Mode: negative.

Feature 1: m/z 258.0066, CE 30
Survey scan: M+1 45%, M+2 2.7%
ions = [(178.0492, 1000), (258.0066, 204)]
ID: Losses from the precursor: SO3 to 178.0492. Elutes at 90 s.

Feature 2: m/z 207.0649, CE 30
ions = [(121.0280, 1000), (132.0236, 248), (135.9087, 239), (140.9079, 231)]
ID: Ion C11H11O4-, likely [M-H]- of C11H12O4; structure open. The spectrum may be mixed. Elutes at 119 s.
Peak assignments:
- 121.0280 C7H5O2- loss of C4H6O2
Candidates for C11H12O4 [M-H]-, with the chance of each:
- 5-(3,4-Dihydroxybenzyl)-4,5-dihydrofuran-2(3H)-one, O=C1CCC(Cc2ccc(O)c(O)c2)O1, p=27%
- other, p=73%

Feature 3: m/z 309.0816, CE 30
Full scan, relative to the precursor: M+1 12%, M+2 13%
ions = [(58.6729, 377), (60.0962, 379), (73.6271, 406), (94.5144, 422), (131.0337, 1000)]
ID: The ion is C11H17O10-. A better scan would help confirm this. Much of the strong signal is not assigned to this ion. Elutes at 208 s.

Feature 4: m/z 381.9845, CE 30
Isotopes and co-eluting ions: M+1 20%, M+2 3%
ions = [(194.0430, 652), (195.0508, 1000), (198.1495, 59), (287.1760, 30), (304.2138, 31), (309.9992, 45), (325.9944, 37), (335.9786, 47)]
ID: Unknown. Elutes at 270 s.

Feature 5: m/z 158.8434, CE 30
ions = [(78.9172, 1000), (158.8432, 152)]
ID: Reads as inorganic or metal-containing ion. Elutes at 276 s.

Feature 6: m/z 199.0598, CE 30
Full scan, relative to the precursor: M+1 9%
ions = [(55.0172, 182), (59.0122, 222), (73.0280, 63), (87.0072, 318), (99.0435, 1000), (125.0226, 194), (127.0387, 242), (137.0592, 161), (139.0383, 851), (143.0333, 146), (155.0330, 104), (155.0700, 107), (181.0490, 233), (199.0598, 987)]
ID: Best ion formula, uncertain: C9H11O5-. The call may need more than this one scan. Elutes at 303 s.
Peak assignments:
- 55.0172 C3H3O-
- 59.0122 C2H3O2-
- 73.0280 C3H5O2-
- 87.0072 C3H3O3-
- 99.0435 C5H7O2-
- 125.0226 C6H5O3- loss of C3H6O2
- 127.0387 C6H7O3- loss of C3H4O2
- 137.0592 C8H9O2- loss of CH2O3
- 139.0383 C7H7O3- loss of C2H4O2
- 143.0333 C6H7O4- loss of C3H4O
- 155.0330 C7H7O4- loss of C2H4O
- 155.0700 C8H11O3- loss of CO2
- 181.0490 C9H9O4- loss of H2O
- 199.0598 precursor

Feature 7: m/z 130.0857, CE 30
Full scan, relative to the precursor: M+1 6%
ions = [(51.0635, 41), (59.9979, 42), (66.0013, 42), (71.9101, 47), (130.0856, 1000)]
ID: Best ion formula, uncertain: C6H12NO2-. Elutes at 427 s.

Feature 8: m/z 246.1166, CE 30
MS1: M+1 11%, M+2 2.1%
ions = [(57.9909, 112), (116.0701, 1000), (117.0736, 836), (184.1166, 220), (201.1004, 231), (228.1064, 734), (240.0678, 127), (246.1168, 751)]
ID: The ion is C10H17N2O5-. What was isolated is the M+1 isotope of that ion. Elutes at 498 s.

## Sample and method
Instrument: Thermo Q Exactive Plus Orbitrap
Study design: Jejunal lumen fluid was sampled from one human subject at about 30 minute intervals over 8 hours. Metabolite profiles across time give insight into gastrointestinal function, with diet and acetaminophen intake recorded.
Run type: pooled QC
Method: HILIC, negative mode
Sample metadata: material: Jejunum
Project: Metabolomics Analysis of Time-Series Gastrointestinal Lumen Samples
